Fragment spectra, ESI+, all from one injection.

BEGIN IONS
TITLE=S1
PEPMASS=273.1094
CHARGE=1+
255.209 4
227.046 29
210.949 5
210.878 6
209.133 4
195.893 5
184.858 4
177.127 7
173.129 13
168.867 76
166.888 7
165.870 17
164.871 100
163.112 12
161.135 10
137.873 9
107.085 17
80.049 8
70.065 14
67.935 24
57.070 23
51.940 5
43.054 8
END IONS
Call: Small ions: 107.085 C8H11+, 80.049 C5H6N+, 70.065 C4H8N+, 57.070 C4H9+, 43.054 C3H7+. No confident formula. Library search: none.

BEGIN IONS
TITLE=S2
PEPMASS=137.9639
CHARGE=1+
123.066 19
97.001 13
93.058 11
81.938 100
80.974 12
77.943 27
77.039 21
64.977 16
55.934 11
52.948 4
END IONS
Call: Likely inorganic or metal-containing ion. Estimated probability 0.80.

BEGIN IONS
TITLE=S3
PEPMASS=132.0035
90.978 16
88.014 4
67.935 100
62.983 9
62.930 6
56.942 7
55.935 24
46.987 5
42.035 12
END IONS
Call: Likely inorganic or metal-containing ion. Estimated probability 0.80.

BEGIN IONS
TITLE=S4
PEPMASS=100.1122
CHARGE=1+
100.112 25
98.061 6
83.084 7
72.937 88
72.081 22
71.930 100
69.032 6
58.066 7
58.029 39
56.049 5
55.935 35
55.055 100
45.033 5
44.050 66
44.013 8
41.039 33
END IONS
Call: The ion is C6H14N+. May be an in-source fragment.

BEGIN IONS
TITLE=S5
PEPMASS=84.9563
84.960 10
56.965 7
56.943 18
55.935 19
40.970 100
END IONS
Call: Likely inorganic or metal-containing ion. Estimated probability 0.80.

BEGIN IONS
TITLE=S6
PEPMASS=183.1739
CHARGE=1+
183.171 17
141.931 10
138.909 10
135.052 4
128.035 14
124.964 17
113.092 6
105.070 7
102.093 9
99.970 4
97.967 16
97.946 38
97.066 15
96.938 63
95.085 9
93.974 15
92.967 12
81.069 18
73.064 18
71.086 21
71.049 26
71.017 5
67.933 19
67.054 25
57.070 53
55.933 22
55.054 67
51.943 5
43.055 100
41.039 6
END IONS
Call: Tentatively Dodecanoic acid, CCCCCCCCCCCC(=O)O or a related isomer (C12H24O2, [M+H-H2O]+). Estimated probability 0.68.
Chance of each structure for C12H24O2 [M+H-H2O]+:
  Dodecanoic acid, CCCCCCCCCCCC(=O)O: 0.68
  Octyl butyrate, CCCCCCCCOC(=O)CCC: 0.06
  Octyl isobutyrate, CCCCCCCCOC(=O)C(C)C: 0.04
  other: 0.22
Peak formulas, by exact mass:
  41.039 C3H5+
  43.055 C3H7+
  55.054 C4H7+
  57.070 C4H9+
  67.054 C5H7+
  71.049 C4H7O+
  71.086 C5H11+
  73.064 C4H9O+
  81.069 C6H9+
  95.085 C7H11+ loss of C5H12O

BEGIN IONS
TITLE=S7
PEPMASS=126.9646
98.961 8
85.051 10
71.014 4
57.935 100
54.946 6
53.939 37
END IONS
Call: Likely inorganic or metal-containing ion. Estimated probability 0.80.

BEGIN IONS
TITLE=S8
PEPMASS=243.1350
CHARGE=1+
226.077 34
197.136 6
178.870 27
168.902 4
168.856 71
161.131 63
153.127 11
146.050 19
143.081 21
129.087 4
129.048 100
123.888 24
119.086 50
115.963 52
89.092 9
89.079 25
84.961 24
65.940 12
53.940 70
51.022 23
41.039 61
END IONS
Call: Small ions: 119.086 C9H11+, 51.022 C4H3+, 41.039 C3H5+. No confident formula. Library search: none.

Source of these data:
Species: Homo sapiens
Mass spectrometer: 6545 Q-TOF LC/MS
Data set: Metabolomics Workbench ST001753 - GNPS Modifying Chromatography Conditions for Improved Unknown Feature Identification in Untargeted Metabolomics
Keywords: GNPS
